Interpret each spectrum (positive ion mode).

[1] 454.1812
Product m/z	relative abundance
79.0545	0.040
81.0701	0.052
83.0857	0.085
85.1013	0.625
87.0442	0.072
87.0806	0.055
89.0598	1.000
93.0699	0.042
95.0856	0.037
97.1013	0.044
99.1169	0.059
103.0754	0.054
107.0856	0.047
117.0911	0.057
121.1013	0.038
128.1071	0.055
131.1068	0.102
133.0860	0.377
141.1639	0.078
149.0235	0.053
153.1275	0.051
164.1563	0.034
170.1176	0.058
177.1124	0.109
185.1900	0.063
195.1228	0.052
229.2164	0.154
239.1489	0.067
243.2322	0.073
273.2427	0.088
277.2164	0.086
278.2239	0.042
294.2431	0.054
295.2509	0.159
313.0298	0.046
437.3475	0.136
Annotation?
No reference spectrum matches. Formula candidates: C16H34NNaO10P+ 0.13. Low-mass fragments fit 170.1176 C9H16NO2+, 153.1275 C10H17O+, 141.1639 C10H21+, 133.0860 C6H13O3+, 131.1068 C7H15O2+, 128.1071 C7H14NO+, 117.0911 C6H13O2+, 103.0754 C5H11O2+, 99.1169 C7H15+, 89.0598 C4H9O2+, 87.0806 C5H11O+, 87.0442 C4H7O2+, 85.1013 C6H13+, 83.0857 C6H11+, 81.0701 C6H9+. Often a marker: 133.0860 (polyethylene glycol unit), 89.0598 (polyethylene glycol unit); isomers are possible. RT = 10.8 min

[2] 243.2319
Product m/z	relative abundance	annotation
81.0702	0.166	C6H9+
83.0856	0.152	C6H11+
85.1014	1.000	C6H13+
87.0806	0.310	C5H11O+
93.0701	0.069	C7H9+
95.0856	0.260	C7H11+
97.1012	0.068	C7H13+
103.0755	0.295	C5H11O2+
105.0337	0.373
105.0698	0.074
107.0857	0.089	C8H11+
109.1016	0.130	C8H13+
119.0857	0.118
121.1014	0.079	C9H13+
131.0858	0.062
133.1013	0.096
137.1327	0.086
145.1014	0.064
147.1171	0.076
155.0858	0.085
159.1174	0.077
161.1326	0.073
169.1013	0.120
173.1330	0.068
183.1169	0.143
185.1329	0.062
187.1117	0.083
197.1331	0.142
201.1266	0.063
202.1092	0.069
207.1383	0.087
211.1480	0.108
220.1200	0.078
225.0910	0.098
225.1278	0.239
225.1633	0.154
Identity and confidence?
C15H31O2+; most likely C15H30O2 as [M+H]+. No structure assigned. RT = 10.7 min

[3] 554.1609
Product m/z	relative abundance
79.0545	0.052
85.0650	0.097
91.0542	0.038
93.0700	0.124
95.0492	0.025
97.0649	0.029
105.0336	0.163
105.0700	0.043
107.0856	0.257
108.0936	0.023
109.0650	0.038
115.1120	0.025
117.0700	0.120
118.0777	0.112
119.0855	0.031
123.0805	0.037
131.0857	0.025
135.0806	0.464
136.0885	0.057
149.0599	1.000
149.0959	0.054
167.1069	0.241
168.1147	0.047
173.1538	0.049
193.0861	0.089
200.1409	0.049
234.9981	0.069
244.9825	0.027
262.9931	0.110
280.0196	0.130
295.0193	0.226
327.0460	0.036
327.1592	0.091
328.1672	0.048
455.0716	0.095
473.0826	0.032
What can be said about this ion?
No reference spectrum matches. Formula: undetermined. Low-mass fragments fit 167.1069 C10H15O2+, 149.0959 C10H13O+, 135.0806 C9H11O+, 117.0700 C9H9+, 107.0856 C8H11+, 93.0700 C7H9+, 85.0650 C5H9O+, 79.0545 C6H7+. RT = 10.7 min

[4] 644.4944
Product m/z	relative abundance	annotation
83.0858	0.064	C6H11+
85.0649	0.014
85.1014	0.534	C6H13+
87.0442	0.098	C4H7O2+
87.0806	0.029
89.0598	1.000	C4H9O2+
91.0578	0.022
97.1013	0.030
99.1170	0.053	C7H15+
103.0754	0.015
107.0702	0.019
107.0857	0.011
117.0911	0.149	C6H13O2+
129.0913	0.022
131.0701	0.020
131.1068	0.088	C7H15O2+
133.0860	0.226	C6H13O3+
135.1017	0.018
141.1639	0.063	C10H21+
147.1020	0.012
161.1174	0.033
175.0968	0.012
175.1330	0.036
177.1123	0.102	C8H17O4+
185.1902	0.058	C12H25O+
191.1286	0.012
195.1227	0.019
221.1379	0.016
229.2165	0.219	C14H29O2+
235.1542	0.019
239.1490	0.017
253.1661	0.010
273.2427	0.125	C16H33O3+
644.4985	0.023	C32H70NO11+ precursor
What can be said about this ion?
Tentatively CCCCCCCCCCCCOCCOCCOCCOCCOCCOCCOCCOCCOCCOCCO or a related isomer (C32H66O11, [M+NH4]+). RT = 10.7 min

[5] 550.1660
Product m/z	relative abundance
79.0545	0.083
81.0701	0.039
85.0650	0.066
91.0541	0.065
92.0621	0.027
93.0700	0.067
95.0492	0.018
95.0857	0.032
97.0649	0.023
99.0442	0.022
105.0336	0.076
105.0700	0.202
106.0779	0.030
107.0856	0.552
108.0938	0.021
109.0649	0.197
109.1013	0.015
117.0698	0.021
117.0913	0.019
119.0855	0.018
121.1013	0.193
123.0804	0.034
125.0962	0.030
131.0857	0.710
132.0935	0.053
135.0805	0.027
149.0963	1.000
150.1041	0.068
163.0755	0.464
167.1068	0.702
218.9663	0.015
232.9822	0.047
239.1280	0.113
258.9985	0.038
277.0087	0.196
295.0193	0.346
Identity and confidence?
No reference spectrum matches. Formula candidates: C20H34NNaO13P+ 0.24. Low-mass fragments fit 167.1068 C10H15O2+, 149.0963 C10H13O+, 131.0857 C10H11+, 121.1013 C9H13+, 109.0649 C7H9O+, 107.0856 C8H11+, 105.0700 C8H9+, 93.0700 C7H9+, 91.0541 C7H7+, 85.0650 C5H9O+, 79.0545 C6H7+. RT = 10.8 min

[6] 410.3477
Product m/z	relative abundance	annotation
83.0857	0.065	C6H11+
85.0651	0.010
85.1014	0.742	C6H13+
87.0442	0.064	C4H7O2+
87.0806	0.056	C5H11O+
89.0598	1.000
97.1012	0.029
99.1169	0.067	C7H15+
103.0754	0.057	C5H11O2+
107.0703	0.020
117.0910	0.034
129.0909	0.012
131.0704	0.013
131.1068	0.082	C7H15O2+
133.0860	0.254
141.1638	0.064	C10H21+
147.1018	0.034
149.1174	0.012
151.0965	0.041	C6H15O4+
175.1335	0.015
177.1123	0.133
185.1901	0.044	C12H25O+
191.1279	0.020
195.1228	0.101	C8H19O5+
199.2056	0.023
229.2165	0.121
235.1543	0.021
239.1492	0.025
243.2322	0.075
253.1647	0.020
273.2424	0.046
287.2586	0.032
392.3360	0.012
393.3215	0.209	C21H45O6+ (NH3 lost)
Best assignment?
Tentatively 2-[2-[2-[2-(2-undecoxyethoxy)ethoxy]ethoxy]ethoxy]ethanol, CCCCCCCCCCCOCCOCCOCCOCCOCCO or a related isomer (C21H44O6, [M+NH4]+). RT = 10.8 min

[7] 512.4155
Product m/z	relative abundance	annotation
81.0702	0.027
83.0858	0.050	C6H11+
85.0651	0.027
85.1013	0.321	C6H13+
87.0442	0.061	C4H7O2+
89.0598	1.000	C4H9O2+
93.0699	0.030
95.0857	0.035
97.1013	0.047	C7H13+
99.1170	0.036
107.0856	0.042	C8H11+
109.0653	0.020
109.1013	0.035
111.1169	0.031
117.0911	0.074	C6H13O2+
119.0860	0.020
121.1013	0.022
125.0960	0.021
131.0706	0.019
131.0856	0.025
131.1070	0.023
133.0860	0.673	C6H13O3+
141.1639	0.028
149.0965	0.030
167.1073	0.019
177.1124	0.189	C8H17O4+
221.1380	0.042	C10H21O5+
229.2166	0.039
239.1480	0.034
257.2475	0.020
273.2428	0.049	C16H33O3+
283.1757	0.037
301.2735	0.021
327.2016	0.235	C14H31O8+
495.3894	0.123	C26H55O8+ (NH3 lost)
512.4217	0.028	C26H58NO8+ precursor
Identity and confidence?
Tentatively Dodecylheptaglycol, CCCCCCCCCCCCOCCOCCOCCOCCOCCOCCOCCO or a related isomer (C26H54O8, [M+NH4]+). RT = 10.7 min.
Candidates for C26H54O8 [M+NH4]+, with the chance of each: Dodecylheptaglycol, CCCCCCCCCCCCOCCOCCOCCOCCOCCOCCOCCO (0.69); none of these (0.31)

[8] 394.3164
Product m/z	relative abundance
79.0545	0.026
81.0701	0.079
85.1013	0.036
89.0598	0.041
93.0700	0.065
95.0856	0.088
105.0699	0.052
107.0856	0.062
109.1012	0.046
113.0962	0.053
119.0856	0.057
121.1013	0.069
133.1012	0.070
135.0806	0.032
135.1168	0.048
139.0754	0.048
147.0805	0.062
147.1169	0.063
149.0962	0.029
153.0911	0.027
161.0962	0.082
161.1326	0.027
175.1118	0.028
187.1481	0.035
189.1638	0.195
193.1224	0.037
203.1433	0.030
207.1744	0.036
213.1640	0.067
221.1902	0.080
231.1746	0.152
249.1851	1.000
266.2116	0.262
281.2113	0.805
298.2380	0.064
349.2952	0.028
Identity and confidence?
Ion formula probably C20H44NO6+. A better scan would help confirm this. Some main peaks are unassigned, so the spectrum may be mixed. RT = 10.8 min

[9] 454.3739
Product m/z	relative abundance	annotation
81.0700	0.027
83.0857	0.071	C6H11+
85.0650	0.021
85.1014	0.625	C6H13+
87.0442	0.076	C4H7O2+
87.0806	0.052	C5H11O+
89.0598	1.000	C4H9O2+
95.0857	0.026
97.1012	0.026
99.1170	0.054	C7H15+
103.0754	0.049	C5H11O2+
107.0704	0.019
107.0856	0.035
109.1012	0.025
117.0911	0.054	C6H13O2+
131.1068	0.103	C7H15O2+
133.0860	0.331	C6H13O3+
141.1639	0.073	C10H21+
147.1018	0.027
149.0236	0.022
151.0966	0.024
154.1228	0.036
175.1329	0.023
177.1124	0.107	C8H17O4+
185.1903	0.056	C12H25O+
191.1281	0.021
195.1228	0.053	C8H19O5+
221.1373	0.019
229.2165	0.162	C14H29O2+
239.1488	0.058	C10H23O6+
243.2322	0.068	C15H31O2+
273.2427	0.090
287.2582	0.028
295.2513	0.024
297.1910	0.019
437.3480	0.131	C23H49O7+ (NH3 lost)
Identity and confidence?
Tentatively CCCCCCCCCCCOCCOCCOCCOCCOCCOCCO or a related isomer (C23H48O7, [M+NH4]+). Class: Organooxygen compounds. RT = 10.8 min

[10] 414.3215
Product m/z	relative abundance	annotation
85.1013	0.182	C6H13+
87.0442	0.016
89.0598	0.451
91.0542	0.023
93.0699	0.087	C7H9+
95.0492	0.028
103.0542	0.010
107.0855	0.013
119.0492	0.015
119.0857	0.011
121.0648	0.675	C8H9O+
133.0860	0.242
135.0804	0.015
139.0755	0.015
147.0805	0.058	C10H11O+
149.0963	0.014
163.1120	0.011
165.0911	0.450	C10H13O2+
177.1124	0.061
183.1017	0.042	C10H15O3+
209.1173	0.117	C12H17O3+
227.1279	0.026
229.1801	0.015
247.2058	0.054
271.1542	1.000	C14H23O5+
291.2320	0.053
397.2953	0.075	C23H41O5+ (NH3 lost)
What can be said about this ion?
C23H44NO5+; most likely C23H40O5 as [M+NH4]+. No structure assigned. RT = 10.8 min.
Candidates for C23H40O5 [M+NH4]+, with the chance of each: CCCCCCC(C)(C)c1ccc(OCCOCCOCCOCCO)cc1 (0.30); none of these (0.70)

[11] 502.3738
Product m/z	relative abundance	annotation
85.0649	0.018
85.1013	0.222	C6H13+
87.0442	0.079	C4H7O2+
89.0598	1.000
91.0541	0.036
93.0699	0.085	C7H9+
95.0492	0.027
95.0857	0.022
105.0699	0.024
107.0856	0.077	C8H11+
109.0650	0.021
119.0493	0.023
119.0857	0.023
121.0648	0.594	C8H9O+
121.1011	0.032
131.0856	0.049	C10H11+
133.0860	0.709
135.0805	0.033
147.0805	0.130	C10H11O+
149.0962	0.125	C10H13O+
163.0755	0.044	C10H11O2+
163.1118	0.037
165.0911	0.456	C10H13O2+
167.1068	0.102	C10H15O2+
177.1124	0.180
191.1067	0.030
209.1173	0.171	C12H17O3+
247.0331	0.039
247.2058	0.262	C17H27O+
253.1435	0.019
271.1543	0.056	C14H23O5+
291.2320	0.382
315.1807	0.041	C16H27O6+
335.2585	0.049
359.2066	0.517	C18H31O7+
485.3477	0.276	C27H49O7+ (NH3 lost)
Identity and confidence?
Tentatively CCCCCCCCCc1ccc(OCCOCCOCCOCCOCCOCCO)cc1 or a related isomer (C27H48O7, [M+NH4]+). RT = 10.8 min.
Candidates for C27H48O7 [M+NH4]+, with the chance of each: CCCCCCC(C)(C)c1ccc(OCCOCCOCCOCCOCCOCCO)cc1 (0.21); CCCCCCCCCc1ccc(OCCOCCOCCOCCOCCOCCO)cc1 (0.14); none of these (0.65)

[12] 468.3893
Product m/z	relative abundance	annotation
81.0700	0.014
83.0857	0.032
85.1013	0.243	C6H13+
87.0442	0.039
89.0598	1.000
93.0700	0.016
95.0495	0.012
95.0856	0.017
97.1013	0.032
99.1168	0.020
105.0702	0.011
107.0705	0.020
107.0856	0.025
109.1013	0.018
111.1171	0.023
113.0595	0.011
117.0910	0.022
119.0855	0.011
121.1011	0.014
131.1068	0.027
133.0860	0.649
149.0233	0.012
149.0965	0.016
151.0968	0.018
151.1116	0.015
167.1068	0.011
177.1123	0.192
195.1230	0.048	C8H19O5+
221.1372	0.013
229.2168	0.029
239.1488	0.042	C10H23O6+
257.2477	0.011
273.2424	0.013
283.1754	0.498	C12H27O7+
301.2740	0.015
451.3634	0.122	C24H51O7+ (NH3 lost)
Identity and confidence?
C24H54NO7+; most likely C24H50O7 as [M+NH4]+. No structure assigned. RT = 10.7 min.
Candidates for C24H50O7 [M+NH4]+, with the chance of each: Hexaethylene glycol monododecyl ether, CCCCCCCCCCCCOCCOCCOCCOCCOCCOCCO (0.38); CCCCCCCCCCC(C)OCCOCCOCCOCCOCCOCCO (in silico) (0.05); none of these (0.57)

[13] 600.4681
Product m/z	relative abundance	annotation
83.0857	0.074	C6H11+
85.0650	0.014
85.1014	0.620	C6H13+
87.0442	0.105	C4H7O2+
87.0806	0.033
89.0598	1.000	C4H9O2+
97.1013	0.031
99.1169	0.063	C7H15+
103.0754	0.022
107.0704	0.017
117.0911	0.181	C6H13O2+
129.0910	0.022
131.0705	0.023
131.1068	0.086	C7H15O2+
133.0860	0.198	C6H13O3+
135.1017	0.022
141.1639	0.087	C10H21+
147.1016	0.015
161.1174	0.037
173.1177	0.012
175.1330	0.039
177.1123	0.107	C8H17O4+
185.1901	0.084	C12H25O+
191.1279	0.016
195.1227	0.017
221.1387	0.023
229.2165	0.235	C14H29O2+
235.1535	0.013
273.2426	0.174	C16H33O3+
283.1747	0.011
583.4424	0.016
600.4691	0.025	C30H66NO10+ precursor
What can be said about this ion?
[M+NH4]+ of C30H62O10; probably Polidocanol, CCCCCCCCCCCCOCCOCCOCCOCCOCCOCCOCCOCCOCCO or a near isomer. Class: Organooxygen compounds. RT = 10.7 min

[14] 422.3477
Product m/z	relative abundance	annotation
81.0701	0.455	C6H9+
83.0857	0.255	C6H11+
85.0650	0.364	C5H9O+
87.0440	0.225	C4H7O2+
89.0599	0.287
93.0699	0.473	C7H9+
95.0493	0.218	C6H7O+
95.0857	0.636	C7H11+
97.0648	0.243	C6H9O+
97.1013	0.201	C7H13+
105.0702	0.244	C8H9+
107.0856	0.414	C8H11+
109.1014	0.381	C8H13+
111.0807	0.230	C7H11O+
111.1168	0.283	C8H15+
113.0964	0.274	C7H13O+
115.0756	0.268	C6H11O2+
119.0856	0.340	C9H11+
121.1014	0.571	C9H13+
123.1166	0.216	C9H15+
133.0647	0.208	C9H9O+
133.1012	0.310	C10H13+
135.0805	0.199	C9H11O+
139.1118	0.352	C9H15O+
147.1166	0.200	C11H15+
149.0963	0.195	C10H13O+
153.0915	0.216	C9H13O2+
157.1227	0.469	C9H17O2+
161.0601	0.565
163.0758	0.262	C10H11O2+
183.1168	0.382	C14H15+
189.1632	0.201	C14H21+
249.1855	1.000
281.2111	0.791
326.2702	0.282	C19H36NO3+ (C3H12O3 lost)
404.3398	0.282
Annotation?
Ion formula probably C22H48NO6+. A better scan would help confirm this. RT = 10.8 min

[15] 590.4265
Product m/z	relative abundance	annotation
81.0702	0.040	C6H9+
85.0647	0.048	C5H9O+
85.1014	0.200	C6H13+
87.0442	0.145	C4H7O2+
89.0599	1.000
91.0540	0.055	C7H7+
93.0700	0.072	C7H9+
95.0493	0.043	C6H7O+
95.0856	0.060	C7H11+
105.0700	0.048	C8H9+
107.0857	0.069	C8H11+
109.1012	0.042	C8H13+
119.0858	0.068	C9H11+
121.0649	0.292	C8H9O+
121.1014	0.041	C9H13+
123.0807	0.046	C8H11O+
131.0704	0.058	C6H11O3+
133.0860	0.674
135.0806	0.098	C9H11O+
143.0887	0.115
147.0806	0.139	C10H11O+
149.0963	0.162	C10H13O+
159.1168	0.054	C12H15+
163.1119	0.081	C11H15O+
165.0913	0.189	C10H13O2+
167.1066	0.053	C10H15O2+
177.1125	0.186
191.1068	0.041	C12H15O2+
209.1172	0.073	C12H17O3+
225.0428	0.046
247.2059	0.217	C17H27O+
291.2320	0.366	C19H31O2+
335.2583	0.071
447.2592	0.082	C22H39O9+
573.4002	0.163	C31H57O9+ (NH3 lost)
590.4224	0.043	C31H60NO9+ precursor
Annotation?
Tentatively CCCCCCCCCc1ccc(OCCOCCOCCOCCOCCOCCOCCOCCO)cc1 or a related isomer (C31H56O9, [M+NH4]+). RT = 10.8 min.
Candidates for C31H56O9 [M+NH4]+, with the chance of each: CCCCCCCCCc1ccc(OCCOCCOCCOCCOCCOCCOCCOCCO)cc1 (0.30); CCCCCCC(C)(C)c1ccc(OCCOCCOCCOCCOCCOCCOCCOCCO)cc1 (0.20); none of these (0.50)

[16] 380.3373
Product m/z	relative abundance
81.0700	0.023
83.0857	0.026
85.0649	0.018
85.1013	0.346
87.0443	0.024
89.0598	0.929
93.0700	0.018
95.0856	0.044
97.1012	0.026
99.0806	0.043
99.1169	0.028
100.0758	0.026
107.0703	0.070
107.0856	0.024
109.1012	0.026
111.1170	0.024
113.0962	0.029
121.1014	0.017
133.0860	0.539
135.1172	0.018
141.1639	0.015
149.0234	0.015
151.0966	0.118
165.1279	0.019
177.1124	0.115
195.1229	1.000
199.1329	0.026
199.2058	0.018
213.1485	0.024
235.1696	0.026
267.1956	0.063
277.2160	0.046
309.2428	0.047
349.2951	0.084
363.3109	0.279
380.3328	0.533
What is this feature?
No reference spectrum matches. Formula: undetermined. Precursor loses NH3 to 363.3109. Low-mass fragments fit 151.0966 C6H15O4+, 133.0860 C6H13O3+, 107.0703 C4H11O3+, 89.0598 C4H9O2+, 85.1013 C6H13+. Often a marker: 133.0860 (polyethylene glycol unit), 89.0598 (polyethylene glycol unit); isomers are possible. RT = 10.7 min

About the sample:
Source given for the study: environmental samples
Instrument: Q Exactive
Study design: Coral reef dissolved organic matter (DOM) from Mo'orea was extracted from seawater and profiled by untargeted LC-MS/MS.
Setting: coral reef, Mo'orea
Method: Q Exactive LC-MS/MS, PPL extract
Material: seawater DOM (PPL extract)
Dataset: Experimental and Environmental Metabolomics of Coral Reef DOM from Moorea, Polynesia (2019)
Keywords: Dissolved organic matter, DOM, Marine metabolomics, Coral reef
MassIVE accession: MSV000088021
